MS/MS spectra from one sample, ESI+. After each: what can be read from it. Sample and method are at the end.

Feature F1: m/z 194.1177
194.118,1.00 <C11H16NO2+ (precursor)>
135.044,0.58 <C8H7O2+ loss of C3H9N>
58.066,0.16 <C3H8N+>
107.049,0.03 <C7H7O+ loss of C4H9NO>
135.117,0.02 <C10H15+ loss of CHNO2>
Tentatively (4-carboxyphenyl)methyl-trimethylazanium, C[N+](C)(C)Cc1ccc(C(=O)O)cc1 (C11H16NO2, [M]+). It comes off at 6.0 min.
Chance of each structure for C11H16NO2 [M]+: (4-carboxyphenyl)methyl-trimethylazanium, C[N+](C)(C)Cc1ccc(C(=O)O)cc1 0.58; (3-carboxyphenyl)methyl-trimethylazanium, C[N+](C)(C)Cc1cccc(C(=O)O)c1 0.06; none of these 0.36

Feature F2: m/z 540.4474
89.060,1.00
327.201,0.60 <C14H31O8+>
133.086,0.56
540.446,0.26 <C28H62NO8+ (precursor)>
177.112,0.12
383.111,0.04
523.416,0.02
383.070,0.02
87.044,0.02
[M+NH4]+ of C28H58O8; a weak lead is CCCCCCCCCCCCCCOCCOCCOCCOCCOCCOCCOCCO or something close to it. Likely class: Organooxygen compounds. It comes off at 6.0 min.
Chance of each structure for C28H58O8 [M+NH4]+: CCCCCCCCCCCCCCOCCOCCOCCOCCOCCOCCOCCO 0.61; none of these 0.39

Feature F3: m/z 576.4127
183.174,1.00 <C12H23O+>
165.164,0.97 <C12H21+>
225.185,0.80 <C14H25O2+>
95.086,0.75 <C7H11+>
243.196,0.66 <C14H27O3+>
153.127,0.66 <C10H17O+>
71.050,0.65 <C4H7O+>
85.029,0.64 <C4H5O2+>
109.102,0.56 <C8H13+>
171.138,0.47 <C10H19O2+>
C30H58NO9+; most likely C30H54O9 as [M+NH4]+. No structure assigned. It comes off at 6.0 min.
Chance of each structure for C30H54O9 [M+NH4]+: CCCCCCC=CCCCC(CC(=O)OC(CCCCCCC)CC(=O)O)OC1OC(C)C(O)C(O)C1O 0.30; none of these 0.70

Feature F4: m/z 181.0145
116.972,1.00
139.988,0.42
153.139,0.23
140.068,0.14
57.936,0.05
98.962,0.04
Likely inorganic or metal-containing ion. It comes off at 6.0 min.

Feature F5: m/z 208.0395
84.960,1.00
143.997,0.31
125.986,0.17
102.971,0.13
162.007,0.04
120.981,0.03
Reads as calcium adduct ion (CaC7H10N3O2+). It comes off at 6.0 min.

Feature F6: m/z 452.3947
239.149,1.00 <C10H23O6+>
89.060,0.96
133.086,0.46
435.367,0.07
177.112,0.06
383.061,0.04
383.104,0.03
195.123,0.03
452.397,0.03 <C24H54NO6+ (precursor)>
383.159,0.02
Likely CCCCCCCCCCCCCCOCCOCCOCCOCCOCCO or a close isomer (C24H50O6, [M+NH4]+). It comes off at 6.0 min.
Chance of each structure for C24H50O6 [M+NH4]+: CCCCCCCCCCCCCCOCCOCCOCCOCCOCCO 0.75; none of these 0.25

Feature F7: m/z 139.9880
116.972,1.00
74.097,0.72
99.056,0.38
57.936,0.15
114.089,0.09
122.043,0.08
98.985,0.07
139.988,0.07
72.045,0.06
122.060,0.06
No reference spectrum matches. No formula scored well. It comes off at 6.0 min.

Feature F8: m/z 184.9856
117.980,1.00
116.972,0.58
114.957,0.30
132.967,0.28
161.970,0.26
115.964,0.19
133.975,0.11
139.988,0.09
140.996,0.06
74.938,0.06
Likely inorganic or metal-containing ion. It comes off at 6.0 min.

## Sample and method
Mass spectrometer: Q Exactive Focus
Preparation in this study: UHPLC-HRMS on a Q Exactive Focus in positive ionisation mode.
This injection: run type: pooled QC; method: UHPLC-HRMS Q Exactive Focus positive mode
Title: PA M1 PA14 dataset workshop material
